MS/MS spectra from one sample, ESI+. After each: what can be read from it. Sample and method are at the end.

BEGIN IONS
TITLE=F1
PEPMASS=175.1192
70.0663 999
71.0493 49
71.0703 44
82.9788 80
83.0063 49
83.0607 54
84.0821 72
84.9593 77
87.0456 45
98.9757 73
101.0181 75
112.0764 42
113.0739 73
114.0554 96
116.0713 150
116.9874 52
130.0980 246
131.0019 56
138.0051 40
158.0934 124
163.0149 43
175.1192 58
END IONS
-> Likely Arginine, NC(N)=NCCCC(N)C(=O)O (C6H14N4O2, [M+H]+). Likely class: Carboxylic acids and derivatives. Retention 17 s.
Possible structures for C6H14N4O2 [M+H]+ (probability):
  Arginine, NC(N)=NCCCC(N)C(=O)O, p=0.80
  not listed, p=0.20

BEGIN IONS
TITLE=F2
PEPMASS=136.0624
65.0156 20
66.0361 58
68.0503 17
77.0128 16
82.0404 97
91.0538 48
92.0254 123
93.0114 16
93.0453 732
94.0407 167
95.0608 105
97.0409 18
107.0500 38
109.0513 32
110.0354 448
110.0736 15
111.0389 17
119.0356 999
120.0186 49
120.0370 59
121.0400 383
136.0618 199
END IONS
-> Ion formula C5H6N5+; adduct and structure open. Likely class: Imidazopyrimidines. A better scan would help confirm this. Retention 21 s.

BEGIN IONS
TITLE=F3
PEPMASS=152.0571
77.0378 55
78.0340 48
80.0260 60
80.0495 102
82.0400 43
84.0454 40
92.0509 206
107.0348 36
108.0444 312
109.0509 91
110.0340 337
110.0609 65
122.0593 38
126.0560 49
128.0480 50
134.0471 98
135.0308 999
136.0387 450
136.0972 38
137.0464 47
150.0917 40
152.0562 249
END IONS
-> Ion formula C5H6N5O+; adduct and structure open. A better scan would help confirm this. Retention 27 s.

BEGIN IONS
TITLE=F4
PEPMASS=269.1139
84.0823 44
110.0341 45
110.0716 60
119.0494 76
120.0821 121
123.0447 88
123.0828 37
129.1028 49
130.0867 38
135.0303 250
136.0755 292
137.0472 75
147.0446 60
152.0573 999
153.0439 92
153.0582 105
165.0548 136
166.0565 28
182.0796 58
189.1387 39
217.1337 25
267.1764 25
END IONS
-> [M+H]+ of C12H16N2O5; a weak lead is Ser-Tyr, NC(CO)C(=O)NC(Cc1ccc(O)cc1)C(=O)O or something close to it. Retention 32 s.
Possible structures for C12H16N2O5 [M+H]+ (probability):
  Ser-Tyr, NC(CO)C(=O)NC(Cc1ccc(O)cc1)C(=O)O, p=0.26
  not listed, p=0.74

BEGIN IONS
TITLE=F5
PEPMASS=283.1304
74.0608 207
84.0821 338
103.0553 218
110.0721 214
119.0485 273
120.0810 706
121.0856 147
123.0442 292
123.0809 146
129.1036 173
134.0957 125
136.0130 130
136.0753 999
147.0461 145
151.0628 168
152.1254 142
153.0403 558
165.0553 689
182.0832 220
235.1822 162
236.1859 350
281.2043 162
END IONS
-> [M+H]+ of C13H18N2O5; a weak lead is Thr-Tyr, CC(O)C(N)C(=O)NC(Cc1ccc(O)cc1)C(=O)O or something close to it. Likely class: Carboxylic acids and derivatives. Retention 36 s.
Possible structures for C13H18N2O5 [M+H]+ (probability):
  Thr-Tyr, CC(O)C(N)C(=O)NC(Cc1ccc(O)cc1)C(=O)O, p=0.41
  not listed, p=0.59

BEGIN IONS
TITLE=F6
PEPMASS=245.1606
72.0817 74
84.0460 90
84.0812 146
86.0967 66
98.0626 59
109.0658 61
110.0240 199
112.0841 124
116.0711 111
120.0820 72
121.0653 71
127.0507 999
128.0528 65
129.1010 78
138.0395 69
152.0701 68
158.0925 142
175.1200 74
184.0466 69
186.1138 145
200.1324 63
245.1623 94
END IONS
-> Small ions: 116.0711 C5H10NO2+, 84.0812 C5H10N+, 84.0460 C4H6NO+. Retention 36 s.

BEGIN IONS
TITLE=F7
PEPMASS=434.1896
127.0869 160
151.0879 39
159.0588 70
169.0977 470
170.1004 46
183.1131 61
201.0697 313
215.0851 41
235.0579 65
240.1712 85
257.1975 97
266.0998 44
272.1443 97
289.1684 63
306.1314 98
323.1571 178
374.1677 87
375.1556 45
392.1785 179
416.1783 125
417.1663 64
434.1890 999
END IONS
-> Fragment formulas: 416.1783 C17H30N5O3S2+, 392.1785 C15H30N5O3S2+, 306.1314 C12H24N3O2S2+, 257.1975 C12H25N4O2+, 169.0977 C8H13N2O2+, 127.0869 C6H11N2O+. Ion C17H32N5O4S2+, likely [M+H]+ of C17H31N5O4S2; structure open. Likely class: Carboxylic acids and derivatives. Retention 37 s.

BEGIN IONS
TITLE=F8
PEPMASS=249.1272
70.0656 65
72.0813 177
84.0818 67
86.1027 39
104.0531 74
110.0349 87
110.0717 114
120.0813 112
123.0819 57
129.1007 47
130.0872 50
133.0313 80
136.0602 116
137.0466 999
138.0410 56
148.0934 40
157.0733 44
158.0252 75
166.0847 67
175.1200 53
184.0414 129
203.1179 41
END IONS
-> Tentative formulas, best first: C10H21N2O3S+ (score 0.18, explains 61%). Small ions: 84.0818 C5H10N+, 72.0813 C4H10N+, 70.0656 C4H8N+. Retention 42 s.

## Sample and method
Source: Mus musculus
Mass spectrometer: maXis
Preparation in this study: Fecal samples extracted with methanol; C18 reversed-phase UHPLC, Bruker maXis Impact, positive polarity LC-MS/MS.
Sample: material: feces; method: C18 RP-UHPLC, positive mode, maXis Impact; extract: methanol
Data set: SEED Mouse Fecal
Accession: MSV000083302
